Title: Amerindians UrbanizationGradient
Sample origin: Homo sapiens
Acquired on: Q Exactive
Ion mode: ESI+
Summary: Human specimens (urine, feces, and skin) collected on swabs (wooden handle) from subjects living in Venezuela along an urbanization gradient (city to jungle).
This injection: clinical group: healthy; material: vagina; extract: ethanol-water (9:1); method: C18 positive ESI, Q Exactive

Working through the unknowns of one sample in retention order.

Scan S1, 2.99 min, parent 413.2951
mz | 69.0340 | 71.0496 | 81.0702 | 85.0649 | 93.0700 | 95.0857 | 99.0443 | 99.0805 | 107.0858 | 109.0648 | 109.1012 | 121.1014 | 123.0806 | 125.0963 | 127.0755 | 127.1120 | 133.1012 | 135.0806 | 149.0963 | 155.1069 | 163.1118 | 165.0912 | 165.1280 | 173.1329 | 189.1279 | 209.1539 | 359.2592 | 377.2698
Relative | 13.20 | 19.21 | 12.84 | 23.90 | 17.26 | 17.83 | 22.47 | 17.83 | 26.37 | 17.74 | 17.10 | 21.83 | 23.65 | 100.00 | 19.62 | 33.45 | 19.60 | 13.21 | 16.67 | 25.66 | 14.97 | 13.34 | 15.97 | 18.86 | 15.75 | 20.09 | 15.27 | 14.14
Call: Low-mass fragments fit 173.1329 C13H17+, 165.1280 C11H17O+, 109.1012 C8H13+, 107.0858 C8H11+, 95.0857 C7H11+, 93.0700 C7H9+, 81.0702 C6H9+, 71.0496 C4H7O+, 69.0340 C4H5O+. Formula: undetermined. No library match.

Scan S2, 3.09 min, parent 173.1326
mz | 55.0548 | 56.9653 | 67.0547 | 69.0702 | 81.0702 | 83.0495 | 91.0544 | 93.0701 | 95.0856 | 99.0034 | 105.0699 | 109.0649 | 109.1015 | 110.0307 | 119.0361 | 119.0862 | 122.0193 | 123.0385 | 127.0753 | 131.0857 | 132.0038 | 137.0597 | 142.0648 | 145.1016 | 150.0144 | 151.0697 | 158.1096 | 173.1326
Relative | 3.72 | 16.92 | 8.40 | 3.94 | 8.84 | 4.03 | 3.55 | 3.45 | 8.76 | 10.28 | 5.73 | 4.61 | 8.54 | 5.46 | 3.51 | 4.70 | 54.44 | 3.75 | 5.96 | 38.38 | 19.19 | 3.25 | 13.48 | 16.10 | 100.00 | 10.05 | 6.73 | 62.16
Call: Ion formula probably C13H17+. Some main peaks are unassigned, so the spectrum may be mixed.

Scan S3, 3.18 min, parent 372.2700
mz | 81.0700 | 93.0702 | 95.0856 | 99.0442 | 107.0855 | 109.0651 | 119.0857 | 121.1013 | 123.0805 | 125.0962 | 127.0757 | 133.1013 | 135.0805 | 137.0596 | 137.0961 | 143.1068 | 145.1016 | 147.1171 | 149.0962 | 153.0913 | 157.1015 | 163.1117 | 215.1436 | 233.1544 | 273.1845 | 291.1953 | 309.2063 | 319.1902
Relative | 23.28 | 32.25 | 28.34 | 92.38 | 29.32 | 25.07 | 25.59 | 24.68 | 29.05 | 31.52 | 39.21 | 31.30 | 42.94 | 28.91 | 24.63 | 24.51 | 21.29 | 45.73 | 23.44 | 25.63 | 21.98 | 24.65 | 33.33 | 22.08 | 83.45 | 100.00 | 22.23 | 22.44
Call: Low-mass fragments fit 157.1015 C12H13+, 147.1171 C11H15+, 145.1016 C11H13+, 119.0857 C9H11+, 107.0855 C8H11+, 95.0856 C7H11+, 93.0702 C7H9+, 81.0700 C6H9+. Formula: undetermined. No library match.

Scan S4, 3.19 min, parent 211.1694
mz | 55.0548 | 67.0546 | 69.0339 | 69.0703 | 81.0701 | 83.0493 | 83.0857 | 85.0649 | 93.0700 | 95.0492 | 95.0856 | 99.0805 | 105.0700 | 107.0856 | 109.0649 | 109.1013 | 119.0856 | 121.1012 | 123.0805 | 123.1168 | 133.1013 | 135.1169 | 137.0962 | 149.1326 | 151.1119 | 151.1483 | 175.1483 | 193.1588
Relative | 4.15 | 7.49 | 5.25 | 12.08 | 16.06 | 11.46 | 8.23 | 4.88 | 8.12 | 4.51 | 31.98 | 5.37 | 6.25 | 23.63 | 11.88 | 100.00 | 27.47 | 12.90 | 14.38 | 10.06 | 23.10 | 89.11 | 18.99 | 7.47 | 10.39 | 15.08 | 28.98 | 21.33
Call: C13H23O2+; most likely C13H22O2 as [M+H]+. No structure assigned.
Fragment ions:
55.0548 = C4H7+
67.0546 = C5H7+
69.0339 = C4H5O+
69.0703 = C5H9+
81.0701 = C6H9+
83.0493 = C5H7O+
83.0857 = C6H11+
85.0649 = C5H9O+
93.0700 = C7H9+
95.0492 = C6H7O+
95.0856 = C7H11+
99.0805 = C6H11O+
105.0700 = C8H9+
107.0856 = C8H11+
109.0649 = C7H9O+
109.1013 = C8H13+
123.1168 = C9H15+ (C4H8O2 lost)
137.0962 = C9H13O+ (C4H10O lost)
149.1326 = C11H17+ (C2H6O2 lost)
151.1119 = C10H15O+ (C3H8O lost)
151.1483 = C11H19+ (C2H4O2 lost)
175.1483 = C13H19+ (2 H2O lost)
193.1588 = C13H21O+ (H2O lost)

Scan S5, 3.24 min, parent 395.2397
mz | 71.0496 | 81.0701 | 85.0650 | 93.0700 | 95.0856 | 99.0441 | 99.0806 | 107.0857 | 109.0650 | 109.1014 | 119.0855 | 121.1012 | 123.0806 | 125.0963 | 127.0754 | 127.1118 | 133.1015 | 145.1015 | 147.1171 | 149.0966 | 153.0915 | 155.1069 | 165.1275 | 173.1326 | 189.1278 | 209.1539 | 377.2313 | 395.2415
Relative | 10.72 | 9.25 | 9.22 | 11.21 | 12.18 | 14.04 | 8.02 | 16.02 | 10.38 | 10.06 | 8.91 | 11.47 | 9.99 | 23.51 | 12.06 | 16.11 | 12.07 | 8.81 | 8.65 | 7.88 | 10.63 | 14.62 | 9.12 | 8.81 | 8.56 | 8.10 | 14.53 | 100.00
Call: Losses from the precursor: H2O to 377.2313. Low-mass fragments fit 173.1326 C13H17+, 149.0966 C10H13O+, 147.1171 C11H15+, 145.1015 C11H13+, 119.0855 C9H11+, 109.1014 C8H13+, 107.0857 C8H11+, 95.0856 C7H11+, 93.0700 C7H9+, 81.0701 C6H9+, 71.0496 C4H7O+. Tentative formulas, best first: C17H35N2O8+ 0.44; C20H36NaO6+ 0.12. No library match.

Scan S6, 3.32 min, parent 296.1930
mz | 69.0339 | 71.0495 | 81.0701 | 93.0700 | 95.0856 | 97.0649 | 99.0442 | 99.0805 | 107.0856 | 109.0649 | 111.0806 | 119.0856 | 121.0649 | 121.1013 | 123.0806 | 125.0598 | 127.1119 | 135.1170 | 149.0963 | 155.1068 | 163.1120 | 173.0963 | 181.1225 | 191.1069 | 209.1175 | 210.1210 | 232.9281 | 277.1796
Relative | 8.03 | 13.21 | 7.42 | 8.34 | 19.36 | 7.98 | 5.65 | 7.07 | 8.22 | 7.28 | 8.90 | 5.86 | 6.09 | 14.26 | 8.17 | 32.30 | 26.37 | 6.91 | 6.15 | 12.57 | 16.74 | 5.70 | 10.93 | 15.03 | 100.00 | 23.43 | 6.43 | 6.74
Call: Low-mass fragments fit 95.0856 C7H11+, 93.0700 C7H9+, 81.0701 C6H9+, 71.0495 C4H7O+, 69.0339 C4H5O+. Formula: undetermined. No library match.

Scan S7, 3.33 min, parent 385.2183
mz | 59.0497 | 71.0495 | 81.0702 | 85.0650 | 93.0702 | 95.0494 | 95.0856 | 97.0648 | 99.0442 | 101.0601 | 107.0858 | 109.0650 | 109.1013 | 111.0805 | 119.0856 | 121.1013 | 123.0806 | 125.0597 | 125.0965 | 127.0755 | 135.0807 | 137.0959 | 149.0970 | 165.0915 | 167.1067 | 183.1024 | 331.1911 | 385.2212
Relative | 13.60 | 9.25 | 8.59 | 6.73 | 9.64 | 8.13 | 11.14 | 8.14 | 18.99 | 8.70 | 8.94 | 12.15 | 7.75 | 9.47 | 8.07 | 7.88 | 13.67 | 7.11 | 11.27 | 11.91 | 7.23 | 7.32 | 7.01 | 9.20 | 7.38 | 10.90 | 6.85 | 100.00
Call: Ion formula probably C18H34NaO7+. This ion alone may not settle the call.
Fragment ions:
59.0497 = C3H7O+
71.0495 = C4H7O+
81.0702 = C6H9+
85.0650 = C5H9O+
93.0702 = C7H9+
95.0494 = C6H7O+
95.0856 = C7H11+
97.0648 = C6H9O+
99.0442 = C5H7O2+
101.0601 = C5H9O2+
107.0858 = C8H11+
109.0650 = C7H9O+
109.1013 = C8H13+
111.0805 = C7H11O+
119.0856 = C9H11+
125.0597 = C7H9O2+
127.0755 = C7H11O2+
135.0807 = C9H11O+
137.0959 = C9H13O+
149.0970 = C10H13O+
165.0915 = C10H13O2+
167.1067 = C10H15O2+
183.1024 = C10H15O3+
385.2212 = C18H34NaO7+ (precursor)

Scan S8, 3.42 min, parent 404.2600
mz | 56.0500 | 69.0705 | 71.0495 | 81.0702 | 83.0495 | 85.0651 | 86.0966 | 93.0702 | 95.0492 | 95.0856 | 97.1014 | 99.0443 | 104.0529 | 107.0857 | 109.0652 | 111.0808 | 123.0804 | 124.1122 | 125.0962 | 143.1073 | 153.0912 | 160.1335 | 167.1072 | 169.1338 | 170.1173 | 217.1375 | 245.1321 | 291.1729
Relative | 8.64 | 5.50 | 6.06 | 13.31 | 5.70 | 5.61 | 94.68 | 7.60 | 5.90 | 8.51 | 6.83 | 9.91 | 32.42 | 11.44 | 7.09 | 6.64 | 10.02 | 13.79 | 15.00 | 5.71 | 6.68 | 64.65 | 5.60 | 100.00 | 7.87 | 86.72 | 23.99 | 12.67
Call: Low-mass fragments fit 143.1073 C8H15O2+, 124.1122 C8H14N+, 107.0857 C8H11+, 97.1014 C7H13+, 95.0856 C7H11+, 93.0702 C7H9+, 86.0966 C5H12N+, 81.0702 C6H9+, 69.0705 C5H9+, 56.0500 C3H6N+. Formula: undetermined. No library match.

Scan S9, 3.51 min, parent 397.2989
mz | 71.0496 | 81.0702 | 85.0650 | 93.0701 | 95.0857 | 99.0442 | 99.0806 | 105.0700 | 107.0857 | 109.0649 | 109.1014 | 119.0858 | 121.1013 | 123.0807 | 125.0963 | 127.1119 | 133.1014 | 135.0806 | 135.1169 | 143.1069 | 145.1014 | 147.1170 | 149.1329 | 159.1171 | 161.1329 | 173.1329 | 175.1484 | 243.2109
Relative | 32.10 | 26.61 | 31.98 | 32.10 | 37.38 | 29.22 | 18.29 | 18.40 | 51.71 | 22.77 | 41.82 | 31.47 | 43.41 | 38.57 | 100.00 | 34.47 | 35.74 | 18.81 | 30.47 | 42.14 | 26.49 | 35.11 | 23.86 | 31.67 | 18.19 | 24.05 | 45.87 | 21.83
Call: Low-mass fragments fit 173.1329 C13H17+, 161.1329 C12H17+, 159.1171 C12H15+, 149.1329 C11H17+, 147.1170 C11H15+, 145.1014 C11H13+, 119.0858 C9H11+, 109.1014 C8H13+, 107.0857 C8H11+, 105.0700 C8H9+, 95.0857 C7H11+, 93.0701 C7H9+, 81.0702 C6H9+, 71.0496 C4H7O+. Formula: undetermined. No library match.

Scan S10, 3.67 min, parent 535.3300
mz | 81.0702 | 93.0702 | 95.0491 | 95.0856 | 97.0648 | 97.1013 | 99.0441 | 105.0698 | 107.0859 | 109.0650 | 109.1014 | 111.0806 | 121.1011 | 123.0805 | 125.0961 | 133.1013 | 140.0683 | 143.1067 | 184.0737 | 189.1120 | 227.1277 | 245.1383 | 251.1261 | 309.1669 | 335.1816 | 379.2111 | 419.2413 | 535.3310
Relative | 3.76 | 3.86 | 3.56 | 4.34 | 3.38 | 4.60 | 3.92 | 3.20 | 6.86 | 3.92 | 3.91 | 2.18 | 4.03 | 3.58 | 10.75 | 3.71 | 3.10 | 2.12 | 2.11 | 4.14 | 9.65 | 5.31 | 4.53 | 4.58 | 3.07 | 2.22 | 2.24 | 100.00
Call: Low-mass fragments fit 109.1014 C8H13+, 107.0859 C8H11+, 105.0698 C8H9+, 97.1013 C7H13+, 95.0856 C7H11+, 93.0702 C7H9+, 81.0702 C6H9+. Formula: undetermined. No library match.

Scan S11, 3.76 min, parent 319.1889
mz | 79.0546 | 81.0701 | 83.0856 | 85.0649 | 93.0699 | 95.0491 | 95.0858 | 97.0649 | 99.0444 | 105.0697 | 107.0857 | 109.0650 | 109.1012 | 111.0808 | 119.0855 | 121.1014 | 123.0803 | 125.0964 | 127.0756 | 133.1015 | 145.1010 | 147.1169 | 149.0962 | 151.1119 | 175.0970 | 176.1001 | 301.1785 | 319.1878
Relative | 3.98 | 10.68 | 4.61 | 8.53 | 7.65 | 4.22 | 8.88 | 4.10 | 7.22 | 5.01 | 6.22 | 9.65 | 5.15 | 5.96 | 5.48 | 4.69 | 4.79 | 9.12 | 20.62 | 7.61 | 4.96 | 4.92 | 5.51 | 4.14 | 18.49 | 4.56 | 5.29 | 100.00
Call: Losses from the precursor: H2O to 301.1785. Tentative formulas, best first: C19H27O4+ 0.87; C17H28NaO4+ 0.09. If C19H27O4+: assigned ions: 301.1785 C19H25O3+, 175.0970 C8H15O4+, 151.1119 C10H15O+, 149.0962 C10H13O+, 147.1169 C11H15+, 145.1010 C11H13+, 127.0756 C7H11O2+, 119.0855 C9H11+, 111.0808 C7H11O+, 109.1012 C8H13+, 109.0650 C7H9O+, 107.0857 C8H11+, 105.0697 C8H9+, 99.0444 C5H7O2+, 97.0649 C6H9O+, 95.0858 C7H11+, 95.0491 C6H7O+, 93.0699 C7H9+, 85.0649 C5H9O+, 83.0856 C6H11+, 81.0701 C6H9+, 79.0546 C6H7+. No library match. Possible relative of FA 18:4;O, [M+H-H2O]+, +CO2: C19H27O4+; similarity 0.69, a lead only.

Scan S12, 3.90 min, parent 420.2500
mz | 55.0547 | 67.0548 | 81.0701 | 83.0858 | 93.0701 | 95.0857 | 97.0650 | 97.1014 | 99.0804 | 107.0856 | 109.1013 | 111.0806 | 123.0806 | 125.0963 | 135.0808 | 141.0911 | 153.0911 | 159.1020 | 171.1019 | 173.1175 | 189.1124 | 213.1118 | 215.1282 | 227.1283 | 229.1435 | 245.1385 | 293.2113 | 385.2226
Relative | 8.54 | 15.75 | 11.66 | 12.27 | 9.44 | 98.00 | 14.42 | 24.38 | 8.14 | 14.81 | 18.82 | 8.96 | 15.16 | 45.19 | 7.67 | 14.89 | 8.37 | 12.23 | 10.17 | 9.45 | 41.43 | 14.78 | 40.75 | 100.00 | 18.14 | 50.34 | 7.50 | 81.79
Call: Low-mass fragments fit 109.1013 C8H13+, 107.0856 C8H11+, 97.1014 C7H13+, 95.0857 C7H11+, 93.0701 C7H9+, 83.0858 C6H11+, 81.0701 C6H9+, 67.0548 C5H7+, 55.0547 C4H7+. Formula: undetermined. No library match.

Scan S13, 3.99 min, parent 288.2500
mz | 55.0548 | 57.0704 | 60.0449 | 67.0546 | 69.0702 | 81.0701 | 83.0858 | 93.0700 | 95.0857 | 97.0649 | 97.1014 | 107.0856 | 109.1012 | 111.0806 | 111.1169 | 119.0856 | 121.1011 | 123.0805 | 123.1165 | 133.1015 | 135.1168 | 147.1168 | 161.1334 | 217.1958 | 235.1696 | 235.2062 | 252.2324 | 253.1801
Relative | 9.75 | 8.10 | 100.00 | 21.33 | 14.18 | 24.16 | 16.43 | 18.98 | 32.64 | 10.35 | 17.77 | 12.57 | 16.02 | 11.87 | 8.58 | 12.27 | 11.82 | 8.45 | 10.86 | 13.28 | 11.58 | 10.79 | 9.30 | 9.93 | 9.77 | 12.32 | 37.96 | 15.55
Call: Low-mass fragments fit 83.0858 C6H11+, 81.0701 C6H9+, 69.0702 C5H9+, 67.0546 C5H7+, 60.0449 C2H6NO+, 57.0704 C4H9+, 55.0548 C4H7+. Formula: undetermined. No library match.

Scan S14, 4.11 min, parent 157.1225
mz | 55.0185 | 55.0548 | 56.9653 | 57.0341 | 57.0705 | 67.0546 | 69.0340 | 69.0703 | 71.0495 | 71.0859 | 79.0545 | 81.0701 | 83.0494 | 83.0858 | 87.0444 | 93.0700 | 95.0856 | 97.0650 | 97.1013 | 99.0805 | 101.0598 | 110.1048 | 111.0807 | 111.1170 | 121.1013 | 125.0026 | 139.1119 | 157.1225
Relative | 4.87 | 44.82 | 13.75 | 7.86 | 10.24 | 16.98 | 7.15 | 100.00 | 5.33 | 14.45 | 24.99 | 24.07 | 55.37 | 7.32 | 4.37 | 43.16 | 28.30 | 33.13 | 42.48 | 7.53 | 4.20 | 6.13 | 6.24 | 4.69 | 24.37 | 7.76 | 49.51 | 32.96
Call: Tentatively Delta-nonalactone, CCCCC1CCCC(=O)O1 or a related isomer (C9H16O2, [M+H]+).
Candidates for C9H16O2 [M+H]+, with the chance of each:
Delta-nonalactone, CCCCC1CCCC(=O)O1 (0.28)
-Nonanolactone, CCCCCC1CCC(=O)O1 (0.14)
3-Methyl-4-octanolide, CCCCC1OC(=O)CC1C (0.05)
4-Hydroxynonenal, CCCCCC(O)C=CC=O (0.03)
not listed (0.50)
Fragment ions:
55.0185 = C3H3O+
55.0548 = C4H7+
57.0341 = C3H5O+
57.0705 = C4H9+
67.0546 = C5H7+ (C4H10O2 lost)
69.0340 = C4H5O+ (C5H12O lost)
69.0703 = C5H9+ (C4H8O2 lost)
71.0495 = C4H7O+ (C5H10O lost)
71.0859 = C5H11+ (C4H6O2 lost)
79.0545 = C6H7+ (C3H10O2 lost)
81.0701 = C6H9+ (C3H8O2 lost)
83.0494 = C5H7O+ (C4H10O lost)
83.0858 = C6H11+ (C3H6O2 lost)
87.0444 = C4H7O2+ (C5H10 lost)
93.0700 = C7H9+ (C2H8O2 lost)
95.0856 = C7H11+ (C2H6O2 lost)
97.0650 = C6H9O+ (C3H8O lost)
97.1013 = C7H13+ (C2H4O2 lost)
99.0805 = C6H11O+ (C3H6O lost)
101.0598 = C5H9O2+ (C4H8 lost)
111.0807 = C7H11O+ (C2H6O lost)
111.1170 = C8H15+ (CH2O2 lost)
139.1119 = C9H15O+ (H2O lost)
157.1225 = C9H17O2+ (precursor)

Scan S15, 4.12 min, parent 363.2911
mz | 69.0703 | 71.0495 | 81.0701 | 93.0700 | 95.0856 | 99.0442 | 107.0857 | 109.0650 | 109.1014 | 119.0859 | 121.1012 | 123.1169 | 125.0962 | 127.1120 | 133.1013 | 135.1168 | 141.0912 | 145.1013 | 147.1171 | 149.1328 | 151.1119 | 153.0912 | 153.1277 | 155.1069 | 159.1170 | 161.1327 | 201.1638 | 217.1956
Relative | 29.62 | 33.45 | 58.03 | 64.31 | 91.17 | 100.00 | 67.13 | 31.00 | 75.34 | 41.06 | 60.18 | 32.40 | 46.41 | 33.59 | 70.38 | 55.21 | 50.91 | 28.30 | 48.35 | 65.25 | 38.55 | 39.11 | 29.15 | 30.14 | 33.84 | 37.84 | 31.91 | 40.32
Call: Ion formula probably C23H39O3+. A better scan would help confirm this.
Fragment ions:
69.0703 = C5H9+
71.0495 = C4H7O+
81.0701 = C6H9+
93.0700 = C7H9+
95.0856 = C7H11+
99.0442 = C5H7O2+
107.0857 = C8H11+
109.0650 = C7H9O+
109.1014 = C8H13+
119.0859 = C9H11+
123.1169 = C9H15+
127.1120 = C8H15O+
141.0912 = C8H13O2+
145.1013 = C11H13+
147.1171 = C11H15+
149.1328 = C11H17+
151.1119 = C10H15O+
153.0912 = C9H13O2+
153.1277 = C10H17O+
155.1069 = C9H15O2+
159.1170 = C12H15+
161.1327 = C12H17+
201.1638 = C15H21+
217.1956 = C16H25+

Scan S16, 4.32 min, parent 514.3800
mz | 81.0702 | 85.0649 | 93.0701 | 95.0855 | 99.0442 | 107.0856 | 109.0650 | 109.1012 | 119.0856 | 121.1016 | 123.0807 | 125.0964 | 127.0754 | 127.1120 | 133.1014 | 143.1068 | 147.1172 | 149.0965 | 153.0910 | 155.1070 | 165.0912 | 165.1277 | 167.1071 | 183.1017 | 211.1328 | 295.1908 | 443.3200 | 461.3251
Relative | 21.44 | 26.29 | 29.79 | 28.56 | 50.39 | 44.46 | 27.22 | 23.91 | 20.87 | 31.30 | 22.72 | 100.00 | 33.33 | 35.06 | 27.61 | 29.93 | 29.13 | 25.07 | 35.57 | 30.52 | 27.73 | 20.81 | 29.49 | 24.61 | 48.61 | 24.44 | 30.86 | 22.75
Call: Low-mass fragments fit 147.1172 C11H15+, 119.0856 C9H11+, 109.1012 C8H13+, 107.0856 C8H11+, 95.0855 C7H11+, 93.0701 C7H9+, 81.0702 C6H9+. Formula: undetermined. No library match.

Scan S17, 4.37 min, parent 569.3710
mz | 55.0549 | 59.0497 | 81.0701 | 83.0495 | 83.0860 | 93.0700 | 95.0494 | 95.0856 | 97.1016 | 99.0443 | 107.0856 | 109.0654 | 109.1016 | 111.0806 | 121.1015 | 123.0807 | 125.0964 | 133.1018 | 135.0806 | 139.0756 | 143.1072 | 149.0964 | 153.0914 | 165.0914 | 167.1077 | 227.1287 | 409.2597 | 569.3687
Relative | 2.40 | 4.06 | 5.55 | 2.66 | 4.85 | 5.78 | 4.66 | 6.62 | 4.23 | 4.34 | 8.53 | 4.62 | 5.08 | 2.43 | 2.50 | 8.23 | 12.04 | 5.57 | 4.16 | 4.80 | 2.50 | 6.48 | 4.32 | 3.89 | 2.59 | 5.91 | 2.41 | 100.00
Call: Low-mass fragments fit 143.1072 C8H15O2+, 109.1016 C8H13+, 109.0654 C7H9O+, 107.0856 C8H11+, 97.1016 C7H13+, 95.0856 C7H11+, 93.0700 C7H9+, 83.0860 C6H11+, 81.0701 C6H9+, 59.0497 C3H7O+, 55.0549 C4H7+. Tentative formulas, best first: C31H53O9+ 0.26. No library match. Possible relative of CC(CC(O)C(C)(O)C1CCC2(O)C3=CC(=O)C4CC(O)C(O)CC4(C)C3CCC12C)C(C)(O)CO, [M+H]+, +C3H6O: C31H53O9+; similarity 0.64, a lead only.

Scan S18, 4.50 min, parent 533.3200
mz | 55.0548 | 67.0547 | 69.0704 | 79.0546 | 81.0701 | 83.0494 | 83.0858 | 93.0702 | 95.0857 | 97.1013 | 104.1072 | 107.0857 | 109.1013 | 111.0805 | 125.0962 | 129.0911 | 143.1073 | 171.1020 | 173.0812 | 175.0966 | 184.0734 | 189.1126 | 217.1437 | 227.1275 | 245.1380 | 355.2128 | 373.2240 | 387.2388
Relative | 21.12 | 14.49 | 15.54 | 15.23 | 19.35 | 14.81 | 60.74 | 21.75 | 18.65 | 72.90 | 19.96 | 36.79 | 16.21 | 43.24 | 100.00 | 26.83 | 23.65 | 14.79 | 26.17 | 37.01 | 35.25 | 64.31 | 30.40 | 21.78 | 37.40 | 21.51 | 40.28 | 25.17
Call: Low-mass fragments fit 143.1073 C8H15O2+, 109.1013 C8H13+, 107.0857 C8H11+, 104.1072 C5H14NO+, 97.1013 C7H13+, 95.0857 C7H11+, 93.0702 C7H9+, 83.0858 C6H11+, 81.0701 C6H9+, 79.0546 C6H7+, 69.0704 C5H9+, 67.0547 C5H7+, 55.0548 C4H7+. Formula: undetermined. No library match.

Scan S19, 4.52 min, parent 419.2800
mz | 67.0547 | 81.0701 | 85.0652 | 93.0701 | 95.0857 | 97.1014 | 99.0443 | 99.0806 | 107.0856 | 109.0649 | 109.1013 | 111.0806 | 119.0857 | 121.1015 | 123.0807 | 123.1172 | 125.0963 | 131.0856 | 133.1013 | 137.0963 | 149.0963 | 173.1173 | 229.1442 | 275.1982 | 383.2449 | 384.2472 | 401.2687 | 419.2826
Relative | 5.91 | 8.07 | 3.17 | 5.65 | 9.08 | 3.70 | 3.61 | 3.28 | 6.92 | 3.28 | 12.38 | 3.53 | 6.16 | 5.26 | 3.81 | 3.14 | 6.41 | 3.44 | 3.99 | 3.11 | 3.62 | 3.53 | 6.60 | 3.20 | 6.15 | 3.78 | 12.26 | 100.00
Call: Ion formula probably C25H39O5+. A better scan would help confirm this.
Fragment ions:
67.0547 = C5H7+
81.0701 = C6H9+
85.0652 = C5H9O+
93.0701 = C7H9+
95.0857 = C7H11+
97.1014 = C7H13+
99.0443 = C5H7O2+
99.0806 = C6H11O+
107.0856 = C8H11+
109.0649 = C7H9O+
109.1013 = C8H13+
111.0806 = C7H11O+
119.0857 = C9H11+
123.1172 = C9H15+
131.0856 = C10H11+
137.0963 = C9H13O+
149.0963 = C10H13O+
173.1173 = C9H17O3+
229.1442 = C12H21O4+
401.2687 = C25H37O4+ (H2O lost)
419.2826 = C25H39O5+ (precursor)
